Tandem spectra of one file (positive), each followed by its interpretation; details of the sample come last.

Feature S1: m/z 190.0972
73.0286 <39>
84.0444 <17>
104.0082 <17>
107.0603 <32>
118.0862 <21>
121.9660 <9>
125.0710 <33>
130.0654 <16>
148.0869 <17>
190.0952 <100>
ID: Neutral losses: C2H2O to 148.0869. Fragments with one fitting formula: 148.0869 C8H10N3+, 130.0654 C9H8N+, 107.0603 C6H7N2+, 84.0444 C4H6NO+. No confident formula. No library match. Retention time: 5.5 min.

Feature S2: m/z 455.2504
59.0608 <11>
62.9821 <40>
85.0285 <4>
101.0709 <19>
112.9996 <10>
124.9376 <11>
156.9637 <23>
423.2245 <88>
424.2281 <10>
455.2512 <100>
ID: Neutral losses: CH4O to 423.2245. Fragments with one fitting formula: 101.0709 C4H9N2O+, 59.0608 C2H7N2+. No confident formula. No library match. Retention time: 5.4 min.

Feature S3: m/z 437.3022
57.0703 <10> "C4H9+"
69.0702 <17> "C5H9+"
71.0859 <8> "C5H11+"
75.0442 <10> "C3H7O2+"
81.0699 <9> "C6H9+"
83.0855 <17> "C6H11+"
89.0598 <9>
95.0854 <8> "C7H11+"
97.1012 <16> "C7H13+"
112.9998 <100> "CH6O4P+"
ID: Ion C22H46O6P+, likely [M+H]+ of C22H45O6P; structure open. Retention time: 5.8 min.
Chance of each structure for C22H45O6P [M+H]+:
  CCCCCCCCC=CCCCCCCCCOCC(O)COP(=O)(O)OC (in silico): 0.18
  not listed: 0.82

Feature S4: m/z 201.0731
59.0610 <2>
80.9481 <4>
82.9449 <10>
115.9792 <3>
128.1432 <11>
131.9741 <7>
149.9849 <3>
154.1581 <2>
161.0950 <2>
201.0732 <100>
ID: Reads as inorganic or metal-containing ion. A better scan would help confirm this. Retention time: 5.5 min.

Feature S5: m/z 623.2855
57.0704 <6> "C4H9+"
89.0597 <37>
133.0859 <22>
485.2302 <8>
503.2435 <9>
515.2418 <7>
531.2393 <43> "C33H31N4O3+ loss of C3H8O3"
559.2310 <10> "C34H31N4O4+ loss of C2H8O2"
605.2747 <22> "C36H37N4O5+ loss of H2O"
623.2846 <100> "precursor"
ID: Ion formula probably C36H39N4O6+. Retention time: 5.6 min.

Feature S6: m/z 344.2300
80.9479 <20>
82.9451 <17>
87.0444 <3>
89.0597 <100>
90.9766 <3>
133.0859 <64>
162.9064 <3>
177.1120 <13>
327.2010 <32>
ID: Fragments with one fitting formula: 133.0859 C6H13O3+, 89.0597 C4H9O2+. No confident formula. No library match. Retention time: 5.8 min.

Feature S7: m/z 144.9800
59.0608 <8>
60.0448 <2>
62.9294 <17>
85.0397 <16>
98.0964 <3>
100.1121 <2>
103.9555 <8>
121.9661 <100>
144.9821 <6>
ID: Reads as inorganic or metal-containing ion. A better scan would help confirm this. Retention time: 5.8 min.

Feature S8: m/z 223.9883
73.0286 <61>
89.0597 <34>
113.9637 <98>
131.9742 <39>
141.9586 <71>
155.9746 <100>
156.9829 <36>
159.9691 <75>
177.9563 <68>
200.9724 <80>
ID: Reads as inorganic or metal-containing ion. Retention time: 5.2 min.

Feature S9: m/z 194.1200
58.0655 <15> "C3H8N+"
87.0439 <2>
89.0597 <13>
107.0490 <2>
133.0856 <2>
135.0440 <55> "C8H7O2+ loss of C3H9N"
135.0911 <2>
135.1164 <1>
136.0477 <2>
194.1172 <100> "precursor"
ID: Ion C11H16NO2+, likely [M+H]+ of C11H15NO2; structure open. Retention time: 5.5 min.

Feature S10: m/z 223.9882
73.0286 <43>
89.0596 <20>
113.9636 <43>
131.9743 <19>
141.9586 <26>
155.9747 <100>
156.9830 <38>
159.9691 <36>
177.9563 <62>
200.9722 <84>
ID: Reads as inorganic or metal-containing ion. Retention time: 5.7 min.

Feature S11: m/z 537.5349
148.0038 <4>
281.2945 <29> "C18H37N2+"
282.2784 <100> "C18H36NO+"
283.2828 <6>
299.3047 <22> "C18H39N2O+"
497.2789 <9>
537.5344 <6> "precursor"
ID: Tentatively N-[2-(hexadecanoylamino)ethyl]hexadecanamide, CCCCCCCCCCCCCCCC(=O)NCCNC(=O)CCCCCCCCCCCCCCC or a related isomer (C34H68N2O2, [M+H]+). Class: Fatty Acyls. Retention time: 5.6 min.
Chance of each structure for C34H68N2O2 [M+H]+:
  N-[2-(hexadecanoylamino)ethyl]hexadecanamide, CCCCCCCCCCCCCCCC(=O)NCCNC(=O)CCCCCCCCCCCCCCC: 0.68
  not listed: 0.32

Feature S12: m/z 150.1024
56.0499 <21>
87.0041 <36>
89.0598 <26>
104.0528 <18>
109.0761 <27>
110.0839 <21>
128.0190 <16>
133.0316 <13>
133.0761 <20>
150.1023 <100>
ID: Ion formula C8H12N3+; adduct and structure open. Retention time: 5.5 min.

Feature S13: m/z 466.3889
73.0290 <13> "C3H5O2+"
89.0598 <21>
133.0861 <14>
194.1542 <22> "C12H20NO+"
239.1483 <14>
264.2325 <15> "C17H30NO+"
346.2744 <22>
416.3519 <54> "C27H46NO2+ loss of CH6O2"
434.3627 <100> "C27H48NO3+ loss of CH4O"
435.3654 <19>
ID: Ion formula probably C28H52NO4+. Retention time: 5.6 min.

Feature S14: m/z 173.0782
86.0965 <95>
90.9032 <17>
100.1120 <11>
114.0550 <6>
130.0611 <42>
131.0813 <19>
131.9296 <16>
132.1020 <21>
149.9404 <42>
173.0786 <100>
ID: Fragments with one fitting formula: 131.0813 C5H11N2O2+, 114.0550 C5H8NO2+. No confident formula. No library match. Retention time: 5.7 min.

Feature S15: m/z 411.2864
57.0340 <7> "C3H5O+"
57.0703 <18> "C4H9+"
71.0858 <18> "C5H11+"
75.0442 <44> "C3H7O2+"
83.0856 <2>
85.1012 <12> "C6H13+"
112.9998 <100> "CH6O4P+"
169.0258 <3>
299.2937 <3>
ID: Tentatively mlpa(O-16:0), CCCCCCCCCCCCCCCCOCC(O)COP(=O)(O)OC or a related isomer (C20H43O6P, [M+H]+). Class: Glycerophospholipids. Retention time: 5.6 min.
Chance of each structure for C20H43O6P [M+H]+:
  mlpa(O-16:0), CCCCCCCCCCCCCCCCOCC(O)COP(=O)(O)OC: 0.64
  not listed: 0.36

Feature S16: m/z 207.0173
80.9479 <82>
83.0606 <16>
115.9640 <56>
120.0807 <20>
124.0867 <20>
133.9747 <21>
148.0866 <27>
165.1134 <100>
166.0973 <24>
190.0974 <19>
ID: Fragments with one fitting formula: 83.0606 C4H7N2+. No confident formula. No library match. Retention time: 5.5 min.

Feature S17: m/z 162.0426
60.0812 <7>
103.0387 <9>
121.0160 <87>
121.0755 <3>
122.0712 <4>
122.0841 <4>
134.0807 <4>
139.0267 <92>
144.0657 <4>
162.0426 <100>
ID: Reads as calcium adduct ion (CaC2H10N4O2+). Retention time: 5.5 min.

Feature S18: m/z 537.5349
148.0038 <6>
281.2945 <28> "C18H37N2+"
282.2784 <100> "C18H36NO+"
283.2818 <8>
299.3051 <21> "C18H39N2O+"
537.5346 <4> "precursor"
ID: Tentatively N-[2-(hexadecanoylamino)ethyl]hexadecanamide, CCCCCCCCCCCCCCCC(=O)NCCNC(=O)CCCCCCCCCCCCCCC or a related isomer (C34H68N2O2, [M+H]+). Class: Fatty Acyls. Retention time: 5.2 min.
Chance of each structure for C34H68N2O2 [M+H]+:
  N-[2-(hexadecanoylamino)ethyl]hexadecanamide, CCCCCCCCCCCCCCCC(=O)NCCNC(=O)CCCCCCCCCCCCCCC: 0.68
  not listed: 0.32

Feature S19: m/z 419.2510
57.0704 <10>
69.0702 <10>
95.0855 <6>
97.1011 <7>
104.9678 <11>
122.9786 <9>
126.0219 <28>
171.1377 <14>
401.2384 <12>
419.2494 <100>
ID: Fragments with one fitting formula: 97.1011 C7H13+, 95.0855 C7H11+, 69.0702 C5H9+, 57.0704 C4H9+. No confident formula. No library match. Retention time: 5.4 min.

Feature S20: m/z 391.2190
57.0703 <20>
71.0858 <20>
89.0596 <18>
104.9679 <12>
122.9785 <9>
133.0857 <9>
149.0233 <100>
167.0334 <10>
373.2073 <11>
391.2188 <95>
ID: Fragments with one fitting formula: 89.0596 C4H9O2+, 71.0858 C5H11+, 57.0703 C4H9+. No confident formula. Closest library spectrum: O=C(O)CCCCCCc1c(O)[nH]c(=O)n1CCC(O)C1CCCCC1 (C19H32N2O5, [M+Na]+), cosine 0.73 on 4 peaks; too weak to name it. Retention time: 5.5 min.

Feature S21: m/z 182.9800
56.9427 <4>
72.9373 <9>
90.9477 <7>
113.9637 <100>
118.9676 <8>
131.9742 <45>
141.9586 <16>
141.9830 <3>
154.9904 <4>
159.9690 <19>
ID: Reads as inorganic or metal-containing ion. Retention time: 5.4 min.

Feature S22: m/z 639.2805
479.2442 <15>
493.2574 <16>
537.2491 <15> "C32H33N4O4+"
551.2629 <18>
552.2727 <100>
553.2720 <8> "C34H37N2O5+ loss of C2H2N2O2"
561.2248 <6>
562.2259 <39>
563.2279 <17>
639.2797 <46> "precursor"
ID: Ion formula probably C36H39N4O7+. Retention time: 5.5 min.

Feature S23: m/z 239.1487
73.0286 <34> "C3H5O2+"
80.9478 <8>
87.0440 <6> "C4H7O2+"
89.0597 <100> "C4H9O2+ (*CCOCCO)"
107.0701 <2>
133.0858 <36> "C6H13O3+ (*CCOCCOCCO)"
151.0968 <3>
195.1224 <21> "C8H19O5+ loss of C2H4O"
223.1184 <5> "C9H19O6+ loss of CH4"
239.1510 <8> "precursor"
ID: Likely pentaethylene glycol, OCCOCCOCCOCCOCCO (C10H22O6, [M+H]+). Class: Organooxygen compounds. Retention time: 5.7 min.
Chance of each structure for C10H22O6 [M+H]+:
  pentaethylene glycol, OCCOCCOCCOCCOCCO: 0.88
  not listed: 0.12

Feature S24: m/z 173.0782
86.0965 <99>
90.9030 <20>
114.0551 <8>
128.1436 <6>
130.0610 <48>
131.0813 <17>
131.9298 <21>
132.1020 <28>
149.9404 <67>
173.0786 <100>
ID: Fragments with one fitting formula: 131.0813 C5H11N2O2+, 114.0551 C5H8NO2+. No confident formula. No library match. Retention time: 5.5 min.

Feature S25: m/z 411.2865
57.0340 <9> "C3H5O+"
57.0703 <20> "C4H9+"
69.0701 <3>
71.0858 <21> "C5H11+"
75.0442 <39> "C3H7O2+"
80.9479 <3>
85.1012 <13> "C6H13+"
97.1012 <3>
112.9998 <100> "CH6O4P+"
169.0262 <3>
ID: Tentatively mlpa(O-16:0), CCCCCCCCCCCCCCCCOCC(O)COP(=O)(O)OC or a related isomer (C20H43O6P, [M+H]+). Class: Glycerophospholipids. Retention time: 5.7 min.
Chance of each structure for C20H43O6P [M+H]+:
  mlpa(O-16:0), CCCCCCCCCCCCCCCCOCC(O)COP(=O)(O)OC: 0.64
  not listed: 0.36

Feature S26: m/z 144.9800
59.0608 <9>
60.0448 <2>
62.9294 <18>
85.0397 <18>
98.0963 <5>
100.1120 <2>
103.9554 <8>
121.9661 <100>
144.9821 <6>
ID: Reads as inorganic or metal-containing ion. A better scan would help confirm this. Retention time: 5.4 min.

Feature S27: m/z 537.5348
73.0286 <5> "C3H5O2+"
89.0597 <6>
133.0858 <5>
148.0042 <8>
281.2946 <32> "C18H37N2+"
282.2782 <100> "C18H36NO+"
283.1754 <4>
283.2814 <7>
299.3047 <24> "C18H39N2O+"
537.5334 <6> "precursor"
ID: Tentatively N-[2-(hexadecanoylamino)ethyl]hexadecanamide, CCCCCCCCCCCCCCCC(=O)NCCNC(=O)CCCCCCCCCCCCCCC or a related isomer (C34H68N2O2, [M+H]+). Class: Fatty Acyls. Retention time: 5.9 min.
Chance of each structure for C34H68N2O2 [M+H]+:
  N-[2-(hexadecanoylamino)ethyl]hexadecanamide, CCCCCCCCCCCCCCCC(=O)NCCNC(=O)CCCCCCCCCCCCCCC: 0.69
  2-hexyl-N-[2-(2-hexyldecanoylamino)ethyl]decanamide, CCCCCCCCC(CCCCCC)C(=O)NCCNC(=O)C(CCCCCC)CCCCCCCC: 0.05
  not listed: 0.26

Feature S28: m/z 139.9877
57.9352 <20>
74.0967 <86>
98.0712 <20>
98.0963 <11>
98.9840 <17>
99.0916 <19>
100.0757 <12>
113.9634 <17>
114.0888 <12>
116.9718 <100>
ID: Reads as inorganic or metal-containing ion. A better scan would help confirm this. Retention time: 5.5 min.

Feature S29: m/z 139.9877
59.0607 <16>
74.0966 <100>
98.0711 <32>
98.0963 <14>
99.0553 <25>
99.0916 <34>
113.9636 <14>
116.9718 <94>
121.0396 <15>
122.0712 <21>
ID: No confident formula. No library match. Retention time: 5.7 min.

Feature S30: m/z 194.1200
58.0655 <19> "C3H8N+"
87.0441 <3> "C4H7O2+"
89.0598 <14>
107.0488 <2> "C7H7O+ loss of C4H9NO"
133.0857 <2>
135.0440 <56> "C8H7O2+ loss of C3H9N"
135.0909 <3>
152.1179 <3>
176.0815 <2>
194.1170 <100> "precursor"
ID: Ion C11H16NO2+, likely [M+H]+ of C11H15NO2; structure open. Retention time: 5.8 min.

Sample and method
Source given for the study: environmental samples
Instrument: Q Exactive
Preparation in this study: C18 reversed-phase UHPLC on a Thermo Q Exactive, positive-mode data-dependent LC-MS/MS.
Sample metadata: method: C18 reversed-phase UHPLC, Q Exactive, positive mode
Title: EMP 500 Metabolomics
Keywords: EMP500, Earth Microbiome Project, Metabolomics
